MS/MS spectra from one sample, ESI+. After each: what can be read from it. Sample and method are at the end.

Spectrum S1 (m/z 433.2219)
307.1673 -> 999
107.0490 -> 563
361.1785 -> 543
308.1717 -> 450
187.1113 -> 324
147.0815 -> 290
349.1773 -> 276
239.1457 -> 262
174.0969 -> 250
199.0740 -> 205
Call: Ion C24H33O7+, likely [M+H]+ of C24H32O7; structure open. It comes off at 3.7 min.
Peak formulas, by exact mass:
- m/z 107.0490 C7H7O+
- m/z 147.0815 C10H11O+
- m/z 187.1113 C13H15O+
- m/z 199.0740 C13H11O2+
- m/z 307.1673 C21H23O2+
- m/z 349.1773 C23H25O3+ (CH8O4 lost)
- m/z 361.1785 C24H25O3+ (H8O4 lost)
Ranked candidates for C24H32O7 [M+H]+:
- 0.29 CCOC(=O)OC1(C(=O)CO)CCC2C3CCC4=CC(=O)C=CC4(C)C3C(O)CC21C
- 0.14 CCOC(=O)OCC(=O)C1(O)CCC2C3CCC4=CC(=O)C=CC4(C)C3C(O)CC21C
- 0.04 CCOC(=O)OC1(C(=O)OC)CCC2C3CCC4=CC(=O)C=CC4(C)C3C(O)CC21C
- 0.53 something else

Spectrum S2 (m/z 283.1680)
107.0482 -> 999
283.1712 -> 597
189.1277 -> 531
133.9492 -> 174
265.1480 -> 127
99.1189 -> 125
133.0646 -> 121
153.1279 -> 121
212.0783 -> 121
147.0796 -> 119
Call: Tentative composition C19H23O2+. It comes off at 3.7 min.
Peak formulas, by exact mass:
- m/z 107.0482 C7H7O+
- m/z 133.0646 C9H9O+
- m/z 147.0796 C10H11O+
- m/z 153.1279 C10H17O+
- m/z 189.1277 C13H17O+ (C6H6O lost)
- m/z 283.1712 precursor

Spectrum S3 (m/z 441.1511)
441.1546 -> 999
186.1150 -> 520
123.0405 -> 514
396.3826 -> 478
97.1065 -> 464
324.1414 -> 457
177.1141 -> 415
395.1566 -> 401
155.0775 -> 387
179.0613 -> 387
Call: Tentative composition C22H26NaO8+. This ion alone may not settle the call. Much of the strong signal is not assigned to this ion. It comes off at 3.7 min.

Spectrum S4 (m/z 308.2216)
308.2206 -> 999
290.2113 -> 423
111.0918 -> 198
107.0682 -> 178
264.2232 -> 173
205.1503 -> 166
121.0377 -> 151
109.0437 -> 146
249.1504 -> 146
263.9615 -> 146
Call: Tentative composition C18H30NO3+. A better scan would help confirm this. It comes off at 3.8 min.

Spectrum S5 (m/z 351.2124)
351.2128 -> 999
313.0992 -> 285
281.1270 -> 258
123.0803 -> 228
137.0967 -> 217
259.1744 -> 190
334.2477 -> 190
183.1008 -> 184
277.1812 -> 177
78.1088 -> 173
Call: Tentative composition C18H32NaO5+. This ion alone may not settle the call. Much of the strong signal is not assigned to this ion. It comes off at 3.9 min.

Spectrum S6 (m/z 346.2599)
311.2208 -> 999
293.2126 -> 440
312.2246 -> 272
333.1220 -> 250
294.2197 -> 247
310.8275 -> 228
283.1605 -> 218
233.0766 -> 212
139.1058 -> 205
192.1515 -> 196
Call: Tentative composition C18H36NO5+. Much of the strong signal is not assigned to this ion. It comes off at 3.9 min.

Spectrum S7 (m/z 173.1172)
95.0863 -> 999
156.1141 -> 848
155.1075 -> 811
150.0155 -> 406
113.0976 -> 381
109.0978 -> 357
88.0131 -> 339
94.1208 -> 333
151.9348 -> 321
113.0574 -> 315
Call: Tentative composition C9H17O3+. It comes off at 3.9 min.
Peak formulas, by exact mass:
- m/z 95.0863 C7H11+ (C2H6O3 lost)
- m/z 155.1075 C9H15O2+ (H2O lost)

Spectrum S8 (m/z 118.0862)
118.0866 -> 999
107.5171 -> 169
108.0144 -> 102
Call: Tentative composition C5H12NO2+. A better scan would help confirm this. It comes off at 3.9 min.

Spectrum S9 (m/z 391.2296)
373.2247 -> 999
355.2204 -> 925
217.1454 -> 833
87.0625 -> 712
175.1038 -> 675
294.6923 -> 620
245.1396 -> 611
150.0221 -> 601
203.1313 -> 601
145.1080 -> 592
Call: Tentative composition C20H33F2O5+. A better scan would help confirm this. Much of the strong signal is not assigned to this ion. It comes off at 4.0 min.

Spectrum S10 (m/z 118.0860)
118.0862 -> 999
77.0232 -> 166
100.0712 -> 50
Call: The ion is C5H12NO2+. A better scan would help confirm this. It comes off at 4.0 min.

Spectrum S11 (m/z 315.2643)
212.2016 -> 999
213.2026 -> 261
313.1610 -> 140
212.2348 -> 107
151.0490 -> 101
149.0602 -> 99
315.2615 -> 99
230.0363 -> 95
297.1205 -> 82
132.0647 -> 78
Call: The ion is C17H35N2O3+. A better scan would help confirm this. It comes off at 4.1 min.
Peak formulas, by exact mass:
- m/z 132.0647 C5H10NO3+
- m/z 149.0602 C9H9O2+
- m/z 212.2016 C13H26NO+
- m/z 315.2615 precursor
Ranked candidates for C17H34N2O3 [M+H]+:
- 0.48 2-[3-(decanoylamino)propyl-dimethylazaniumyl]acetate, CCCCCCCCCC(=O)NCCC[N+](C)(C)CC(=O)[O-]
- 0.52 something else

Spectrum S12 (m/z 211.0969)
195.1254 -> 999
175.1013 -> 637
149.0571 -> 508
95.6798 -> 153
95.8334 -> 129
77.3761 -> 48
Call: Tentative composition C11H15O4+. A better scan would help confirm this. Much of the strong signal is not assigned to this ion. It comes off at 4.1 min.

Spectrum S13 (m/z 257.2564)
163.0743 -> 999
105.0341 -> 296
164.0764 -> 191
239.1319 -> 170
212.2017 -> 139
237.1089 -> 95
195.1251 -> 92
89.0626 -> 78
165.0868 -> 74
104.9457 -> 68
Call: The ion is C15H33N2O+. A better scan would help confirm this. Much of the strong signal is not assigned to this ion. It comes off at 4.1 min.

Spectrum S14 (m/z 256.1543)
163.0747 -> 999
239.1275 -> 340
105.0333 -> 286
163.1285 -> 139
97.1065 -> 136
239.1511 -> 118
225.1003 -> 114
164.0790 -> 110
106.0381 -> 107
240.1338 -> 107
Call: Tentative composition C13H22NO4+. It comes off at 4.2 min.
Peak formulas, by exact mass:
- m/z 105.0333 C7H5O+
- m/z 163.0747 C10H11O2+ (C3H11NO2 lost)
- m/z 239.1275 C13H19O4+ (NH3 lost)

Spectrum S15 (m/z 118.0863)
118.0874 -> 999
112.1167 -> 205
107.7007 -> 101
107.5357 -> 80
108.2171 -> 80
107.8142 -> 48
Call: Tentative composition C5H12NO2+. A better scan would help confirm this. It comes off at 4.2 min.

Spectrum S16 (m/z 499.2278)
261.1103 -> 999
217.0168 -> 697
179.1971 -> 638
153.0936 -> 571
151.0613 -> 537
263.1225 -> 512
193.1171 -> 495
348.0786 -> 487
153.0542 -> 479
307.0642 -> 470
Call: Tentative composition C26H36NaO8+. This ion alone may not settle the call. Much of the strong signal is not assigned to this ion. It comes off at 4.2 min.

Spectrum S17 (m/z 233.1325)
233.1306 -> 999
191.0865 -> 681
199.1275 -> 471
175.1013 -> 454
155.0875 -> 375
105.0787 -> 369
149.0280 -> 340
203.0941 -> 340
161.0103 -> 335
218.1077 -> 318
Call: The ion is C18H17+. A better scan would help confirm this. It comes off at 4.2 min.

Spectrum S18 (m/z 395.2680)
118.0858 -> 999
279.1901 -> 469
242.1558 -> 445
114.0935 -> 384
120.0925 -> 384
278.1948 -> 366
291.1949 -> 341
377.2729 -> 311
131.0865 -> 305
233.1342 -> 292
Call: Fragments with one fitting formula: 131.0865 C10H11+, 118.0858 C5H12NO2+. It comes off at 4.2 min.

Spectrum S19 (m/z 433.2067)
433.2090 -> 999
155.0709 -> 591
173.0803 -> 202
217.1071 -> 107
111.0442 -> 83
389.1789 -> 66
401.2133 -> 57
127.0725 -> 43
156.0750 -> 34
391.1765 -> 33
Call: Tentatively 1,4,7,14,17,20-hexaoxacyclohexacosane-8,13,21,26-tetrone, O=C1CCCCC(=O)OCCOCCOC(=O)CCCCC(=O)OCCOCCO1 (C20H32O10, [M+H]+). It comes off at 4.2 min.
Peak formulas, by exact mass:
- m/z 111.0442 C6H7O2+
- m/z 155.0709 C8H11O3+
- m/z 173.0803 C8H13O4+
- m/z 217.1071 C10H17O5+
- m/z 389.1789 C18H29O9+ (C2H4O lost)
- m/z 433.2090 precursor
Ranked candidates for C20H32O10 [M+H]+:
- 0.61 1,4,7,14,17,20-hexaoxacyclohexacosane-8,13,21,26-tetrone, O=C1CCCCC(=O)OCCOCCOC(=O)CCCCC(=O)OCCOCCO1
- 0.39 something else

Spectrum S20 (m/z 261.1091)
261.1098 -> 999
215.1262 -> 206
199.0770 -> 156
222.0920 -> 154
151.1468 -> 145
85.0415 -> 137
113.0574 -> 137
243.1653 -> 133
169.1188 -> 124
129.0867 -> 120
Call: Tentative composition C13H18NaO4+. A better scan would help confirm this. It comes off at 4.2 min.

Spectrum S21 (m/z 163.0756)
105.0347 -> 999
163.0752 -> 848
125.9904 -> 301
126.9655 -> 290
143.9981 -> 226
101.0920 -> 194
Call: Tentative composition C10H11O2+. It comes off at 4.2 min.

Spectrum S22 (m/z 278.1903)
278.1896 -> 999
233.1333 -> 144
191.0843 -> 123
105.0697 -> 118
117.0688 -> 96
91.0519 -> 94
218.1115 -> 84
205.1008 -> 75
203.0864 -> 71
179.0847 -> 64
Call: The ion is C20H24N+. A better scan would help confirm this. It comes off at 4.2 min.

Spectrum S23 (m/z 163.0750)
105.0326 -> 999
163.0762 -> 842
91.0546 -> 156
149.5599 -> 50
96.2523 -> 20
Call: The ion is C10H11O2+. It comes off at 4.2 min.
Peak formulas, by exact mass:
- m/z 91.0546 C7H7+ (C3H4O2 lost)
- m/z 105.0326 C7H5O+ (C3H6O lost)
- m/z 163.0762 precursor
Ranked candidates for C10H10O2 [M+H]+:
- 0.25 Allyl benzoate, C=CCOC(=O)c1ccccc1
- 0.16 Benzoylacetone, CC(=O)CC(=O)c1ccccc1
- 0.59 something else

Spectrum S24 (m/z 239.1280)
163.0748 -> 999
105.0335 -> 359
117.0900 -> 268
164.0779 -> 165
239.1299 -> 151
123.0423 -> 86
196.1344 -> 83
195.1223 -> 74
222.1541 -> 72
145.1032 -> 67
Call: Ion C13H19O4+, likely [M+H]+ of C13H18O4; structure open. A better scan would help confirm this. It comes off at 4.2 min.
Peak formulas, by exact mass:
- m/z 105.0335 C7H5O+
- m/z 117.0900 C6H13O2+
- m/z 163.0748 C10H11O2+ (C3H8O2 lost)
- m/z 239.1299 precursor
Ranked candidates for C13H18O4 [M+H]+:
- 0.37 1-(2-hydroxypropoxy)propan-2-yl benzoate, CC(O)COCC(C)OC(=O)c1ccccc1
- 0.08 1-(1-hydroxypropan-2-yloxy)propan-2-yl benzoate, CC(CO)OCC(C)OC(=O)c1ccccc1
- 0.55 something else

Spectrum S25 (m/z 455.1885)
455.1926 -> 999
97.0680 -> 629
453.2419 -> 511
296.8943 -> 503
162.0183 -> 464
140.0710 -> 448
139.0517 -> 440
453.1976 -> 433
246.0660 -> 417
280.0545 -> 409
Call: Tentative composition C20H32NaO10+. This ion alone may not settle the call. Much of the strong signal is not assigned to this ion. It comes off at 4.3 min.

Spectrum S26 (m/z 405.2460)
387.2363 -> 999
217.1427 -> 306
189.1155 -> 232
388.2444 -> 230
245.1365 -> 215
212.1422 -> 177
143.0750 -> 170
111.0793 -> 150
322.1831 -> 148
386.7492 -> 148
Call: Tentative composition C21H35F2O5+. A better scan would help confirm this. It comes off at 4.3 min.
Peak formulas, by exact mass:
- m/z 111.0793 C7H11O+
- m/z 217.1427 C11H21O4+
- m/z 387.2363 C21H33F2O4+ (H2O lost)
Ranked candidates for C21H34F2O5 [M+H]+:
- 0.31 cobiprostone, CCC(C)CC(F)(F)C1(O)CCC2C(CC(=O)C2CCCCCCC(=O)O)O1
- 0.69 something else

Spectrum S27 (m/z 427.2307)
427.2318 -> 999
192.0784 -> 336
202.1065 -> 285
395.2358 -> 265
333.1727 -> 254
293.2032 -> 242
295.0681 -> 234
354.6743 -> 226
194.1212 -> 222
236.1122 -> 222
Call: The ion is C20H36NaO8+. This ion alone may not settle the call. Much of the strong signal is not assigned to this ion. It comes off at 4.3 min.

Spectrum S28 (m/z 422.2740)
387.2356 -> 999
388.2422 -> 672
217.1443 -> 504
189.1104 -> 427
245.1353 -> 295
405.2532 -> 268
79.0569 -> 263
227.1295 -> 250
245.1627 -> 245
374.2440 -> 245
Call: The ion is C20H40NO8+. A better scan would help confirm this. Much of the strong signal is not assigned to this ion. It comes off at 4.3 min.

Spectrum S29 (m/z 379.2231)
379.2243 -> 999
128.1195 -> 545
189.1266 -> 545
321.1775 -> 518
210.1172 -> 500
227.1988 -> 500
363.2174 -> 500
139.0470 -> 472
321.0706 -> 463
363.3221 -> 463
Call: Unassigned. It comes off at 4.3 min.

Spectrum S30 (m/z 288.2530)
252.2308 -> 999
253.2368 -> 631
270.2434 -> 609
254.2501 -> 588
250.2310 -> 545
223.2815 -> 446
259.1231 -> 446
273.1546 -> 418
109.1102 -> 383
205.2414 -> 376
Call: Tentative composition C16H34NO3+. Much of the strong signal is not assigned to this ion. It comes off at 4.4 min.

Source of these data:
Species: Homo sapiens
MS platform: maXis
Method: C18 positive ESI, maXis Q-TOF
Material: skin swab, Foot
Time: week 5.5
Clinical group: healthy
Treatment: common beauty products applied
Title: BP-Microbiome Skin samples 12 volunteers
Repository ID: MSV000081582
